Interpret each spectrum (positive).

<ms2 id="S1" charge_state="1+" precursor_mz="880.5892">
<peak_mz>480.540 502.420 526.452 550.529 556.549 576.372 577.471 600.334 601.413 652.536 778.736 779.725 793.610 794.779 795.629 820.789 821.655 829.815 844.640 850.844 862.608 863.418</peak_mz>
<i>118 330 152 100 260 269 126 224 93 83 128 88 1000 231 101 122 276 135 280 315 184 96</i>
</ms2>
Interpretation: Ion formula probably C45H87NO13P+. This scan alone may not settle the call. Observed at 17.4 min.

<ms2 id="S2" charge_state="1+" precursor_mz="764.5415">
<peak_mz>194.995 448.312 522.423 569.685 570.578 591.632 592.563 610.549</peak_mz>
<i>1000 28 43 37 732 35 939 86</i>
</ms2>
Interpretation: Ion formula probably C40H79NO10P+. This scan alone may not settle the call. Observed at 16.1 min.

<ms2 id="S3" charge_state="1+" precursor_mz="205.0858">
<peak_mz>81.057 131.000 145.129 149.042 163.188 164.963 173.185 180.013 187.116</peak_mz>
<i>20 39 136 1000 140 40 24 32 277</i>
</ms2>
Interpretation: Ion formula probably C12H13O3+. This scan alone may not settle the call. Much of the strong signal is not assigned to this ion. Observed at 15.9 min.

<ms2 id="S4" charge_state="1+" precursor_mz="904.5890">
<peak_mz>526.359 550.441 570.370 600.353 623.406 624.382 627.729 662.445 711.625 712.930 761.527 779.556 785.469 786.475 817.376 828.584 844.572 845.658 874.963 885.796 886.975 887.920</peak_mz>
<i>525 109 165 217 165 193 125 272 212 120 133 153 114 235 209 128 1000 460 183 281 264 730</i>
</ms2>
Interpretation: Ion formula probably C47H87NO13P+. Observed at 17.3 min.

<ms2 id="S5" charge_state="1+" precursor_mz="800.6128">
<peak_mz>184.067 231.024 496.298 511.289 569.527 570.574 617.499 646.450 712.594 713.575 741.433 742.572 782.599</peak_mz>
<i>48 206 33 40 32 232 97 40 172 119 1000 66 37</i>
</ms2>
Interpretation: Ion formula probably C45H87NO8P+. This scan alone may not settle the call. Much of the strong signal is not assigned to this ion. Observed at 16.1 min.

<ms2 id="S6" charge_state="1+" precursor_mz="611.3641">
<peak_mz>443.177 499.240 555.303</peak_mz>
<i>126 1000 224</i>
<ann>"C28H28O3P+ (loss of C12H24)" "C32H36O3P+ (loss of C8H16)" "C36H44O3P+ (loss of C4H8)"</ann>
</ms2>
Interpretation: Ion formula probably C40H52O3P+. Observed at 16.6 min.
Chance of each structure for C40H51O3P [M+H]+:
  CC(C)(C)c1ccc(OP(Oc2ccc(-c3ccccc3)cc2)Oc2ccc(C(C)(C)C)cc2C(C)(C)C)c(C(C)(C)C)c1 (in silico): 0.10
  something else: 0.90

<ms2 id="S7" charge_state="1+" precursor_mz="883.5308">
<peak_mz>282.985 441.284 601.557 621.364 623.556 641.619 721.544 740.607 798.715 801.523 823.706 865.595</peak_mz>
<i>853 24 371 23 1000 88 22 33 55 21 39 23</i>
<ann>"C7H8O10P+" "" "C40H73O3+" "" "C46H71+" "" "" "" "" "" "" ""</ann>
</ms2>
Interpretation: Probably PI 38:6, C47H79O13P, as [M+H]+. This scan alone may not settle the call. Observed at 15.6 min.

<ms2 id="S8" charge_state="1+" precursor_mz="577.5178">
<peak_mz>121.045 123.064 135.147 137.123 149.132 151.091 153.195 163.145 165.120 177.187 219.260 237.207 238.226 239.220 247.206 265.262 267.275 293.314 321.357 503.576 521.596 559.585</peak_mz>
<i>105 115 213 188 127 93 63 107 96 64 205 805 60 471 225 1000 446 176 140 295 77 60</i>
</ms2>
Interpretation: Ion formula probably C37H69O4+. Observed at 17.0 min.

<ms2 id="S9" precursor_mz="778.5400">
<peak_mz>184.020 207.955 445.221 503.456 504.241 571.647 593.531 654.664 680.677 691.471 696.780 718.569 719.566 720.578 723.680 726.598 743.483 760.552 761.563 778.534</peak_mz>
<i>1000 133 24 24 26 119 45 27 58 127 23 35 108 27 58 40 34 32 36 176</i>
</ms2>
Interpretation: Ion formula probably C44H77NO8P+. This scan alone may not settle the call. Observed at 16.4 min.

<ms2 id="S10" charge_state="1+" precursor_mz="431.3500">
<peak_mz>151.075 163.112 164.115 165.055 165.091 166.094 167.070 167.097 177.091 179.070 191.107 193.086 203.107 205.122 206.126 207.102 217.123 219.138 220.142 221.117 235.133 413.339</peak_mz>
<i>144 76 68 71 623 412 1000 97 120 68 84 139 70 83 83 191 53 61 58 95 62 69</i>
<ann>"C9H11O2+" "C11H15O+" "" "C9H9O3+" "C10H13O2+" "" "C9H11O3+" "" "C11H13O2+" "C10H11O3+" "C12H15O2+" "C11H13O3+" "C13H15O2+" "C13H17O2+" "" "C12H15O3+" "C14H17O2+" "C14H19O2+" "" "C13H17O3+" "C14H19O3+ (loss of C14H28)" ""</ann>
</ms2>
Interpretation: Ion formula probably C28H47O3+. This scan alone may not settle the call. Observed at 16.0 min.
Chance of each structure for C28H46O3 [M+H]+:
  CC1=C(C)C2=C(CCC(C)(CCCC(C)CCCC(C)CCCC(C)C)O2)C(=O)C1=O: 0.07
  CC(=CCC1=C(O)C(C)=C(C)C(=O)C1=O)CCCC(C)CCCC(C)CCCC(C)C: 0.04
  Cc1c(O)cc2c(c1C)OC(C)(CCCC(C)CCCC(C)CCCC(C)C)CC2=O: 0.03
  something else: 0.86

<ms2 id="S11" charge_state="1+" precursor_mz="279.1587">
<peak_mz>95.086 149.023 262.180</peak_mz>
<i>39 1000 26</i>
<ann>"" "C8H5O3+ (loss of C8H18O)" ""</ann>
</ms2>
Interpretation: Ion C16H23O4+, likely [M+H]+ of C16H22O4; structure open. Class: Benzene and substituted derivatives. Observed at 17.0 min.
Chance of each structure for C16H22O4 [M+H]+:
  Dibutyl phthalate, CCCCOC(=O)c1ccccc1C(=O)OCCCC: 0.30
  Diisobutyl phthalate, CC(C)COC(=O)c1ccccc1C(=O)OCC(C)C: 0.07
  Octyl hydrogen phthalate, CCCCCCCCOC(=O)c1ccccc1C(=O)O: 0.05
  something else: 0.58

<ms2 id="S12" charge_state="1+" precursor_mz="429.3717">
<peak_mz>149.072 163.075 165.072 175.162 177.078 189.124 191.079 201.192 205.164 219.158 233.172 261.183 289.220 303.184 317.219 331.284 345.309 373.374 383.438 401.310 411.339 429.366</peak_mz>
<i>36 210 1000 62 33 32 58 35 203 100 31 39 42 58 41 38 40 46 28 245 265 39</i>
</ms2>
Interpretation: The ion is C29H49O2+. This scan alone may not settle the call. Much of the strong signal is not assigned to this ion. Observed at 16.1 min.

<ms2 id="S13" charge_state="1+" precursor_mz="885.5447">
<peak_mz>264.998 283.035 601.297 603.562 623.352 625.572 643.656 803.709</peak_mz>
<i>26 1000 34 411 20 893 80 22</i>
<ann>"" "C10H13NaO6P+" "" "" "" "" "" ""</ann>
</ms2>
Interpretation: Ion formula probably C45H83NaO13P+. This scan alone may not settle the call. Observed at 17.4 min.

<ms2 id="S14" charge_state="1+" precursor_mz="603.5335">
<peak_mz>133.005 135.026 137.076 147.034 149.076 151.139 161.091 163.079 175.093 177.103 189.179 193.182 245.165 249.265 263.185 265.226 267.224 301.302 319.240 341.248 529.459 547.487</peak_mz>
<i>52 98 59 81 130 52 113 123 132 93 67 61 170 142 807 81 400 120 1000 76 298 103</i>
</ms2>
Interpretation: Ion formula probably C39H71O4+. This scan alone may not settle the call. Observed at 17.5 min.

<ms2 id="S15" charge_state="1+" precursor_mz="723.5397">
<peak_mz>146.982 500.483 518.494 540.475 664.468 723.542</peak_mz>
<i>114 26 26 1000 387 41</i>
<ann>"C2H5NaO4P+" "" "" "" "C36H68NNaO6P+ (loss of C3H9N)" "precursor"</ann>
</ms2>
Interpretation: A weak lead: SM 34:2;O2, C39H77N2O6P, [M+Na]+. Observed at 16.4 min.

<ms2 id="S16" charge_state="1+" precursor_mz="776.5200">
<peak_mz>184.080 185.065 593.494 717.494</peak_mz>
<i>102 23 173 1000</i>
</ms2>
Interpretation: Ion formula probably C44H75NO8P+. This scan alone may not settle the call. Much of the strong signal is not assigned to this ion. Observed at 16.7 min.

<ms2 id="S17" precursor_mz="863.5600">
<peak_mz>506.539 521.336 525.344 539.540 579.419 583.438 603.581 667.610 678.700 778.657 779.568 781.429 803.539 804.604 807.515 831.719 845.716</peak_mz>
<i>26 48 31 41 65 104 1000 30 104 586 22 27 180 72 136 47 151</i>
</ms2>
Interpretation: Ion formula probably C45H84O13P+. This scan alone may not settle the call. Observed at 17.5 min.

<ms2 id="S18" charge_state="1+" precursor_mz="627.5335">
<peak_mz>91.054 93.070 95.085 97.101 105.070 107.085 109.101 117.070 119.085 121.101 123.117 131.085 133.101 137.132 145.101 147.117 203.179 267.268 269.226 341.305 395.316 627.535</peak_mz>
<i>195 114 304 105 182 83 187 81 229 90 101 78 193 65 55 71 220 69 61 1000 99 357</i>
<ann>"C7H7+" "C7H9+" "C7H11+" "C7H13+" "C8H9+" "C8H11+" "C8H13+" "C9H9+" "C9H11+" "C9H13+" "C9H15+" "C10H11+" "C10H13+" "C10H17+" "C11H13+" "C11H15+" "C15H23+" "C18H35O+" "C20H29+" "C21H41O3+" "C24H43O4+" "precursor"</ann>
</ms2>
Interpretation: Ion formula probably C41H71O4+. Observed at 17.3 min.

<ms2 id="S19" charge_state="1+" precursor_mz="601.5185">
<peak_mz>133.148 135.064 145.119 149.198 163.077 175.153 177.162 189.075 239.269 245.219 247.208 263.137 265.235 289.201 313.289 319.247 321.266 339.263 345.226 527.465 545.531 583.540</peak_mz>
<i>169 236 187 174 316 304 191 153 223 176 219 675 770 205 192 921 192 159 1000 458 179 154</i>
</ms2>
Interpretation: Ion formula probably C39H69O4+. This scan alone may not settle the call. Observed at 15.9 min.

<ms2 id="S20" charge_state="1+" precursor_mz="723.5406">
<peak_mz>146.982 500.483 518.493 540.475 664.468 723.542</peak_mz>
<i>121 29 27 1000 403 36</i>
<ann>"C2H5NaO4P+" "" "" "" "C36H68NNaO6P+ (loss of C3H9N)" "precursor"</ann>
</ms2>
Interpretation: A weak lead: SM 34:2;O2, C39H77N2O6P, [M+Na]+. Observed at 16.8 min.

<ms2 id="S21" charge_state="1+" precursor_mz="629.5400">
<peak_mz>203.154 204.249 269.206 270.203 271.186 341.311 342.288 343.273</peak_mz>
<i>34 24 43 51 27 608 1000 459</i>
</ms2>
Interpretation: Ion formula probably C41H71O4+. What was isolated is the M+2 isotope of that ion. Observed at 17.2 min.

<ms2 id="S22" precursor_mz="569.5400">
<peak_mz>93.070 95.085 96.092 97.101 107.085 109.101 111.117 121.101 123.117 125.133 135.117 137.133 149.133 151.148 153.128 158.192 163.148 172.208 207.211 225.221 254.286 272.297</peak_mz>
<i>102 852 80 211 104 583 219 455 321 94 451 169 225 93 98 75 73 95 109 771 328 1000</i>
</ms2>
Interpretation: Fragments with one fitting formula: 163.148 C12H19+, 153.128 C10H17O+, 151.148 C11H19+, 149.133 C11H17+, 137.133 C10H17+, 135.117 C10H15+, 125.133 C9H17+, 123.117 C9H15+, 121.101 C9H13+, 111.117 C8H15+, 109.101 C8H13+, 107.085 C8H11+, 97.101 C7H13+, 95.085 C7H11+, 93.070 C7H9+. Observed at 16.2 min.

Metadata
Species: Homo sapiens
Mass spectrometer: LTQ Velos ETD
Sample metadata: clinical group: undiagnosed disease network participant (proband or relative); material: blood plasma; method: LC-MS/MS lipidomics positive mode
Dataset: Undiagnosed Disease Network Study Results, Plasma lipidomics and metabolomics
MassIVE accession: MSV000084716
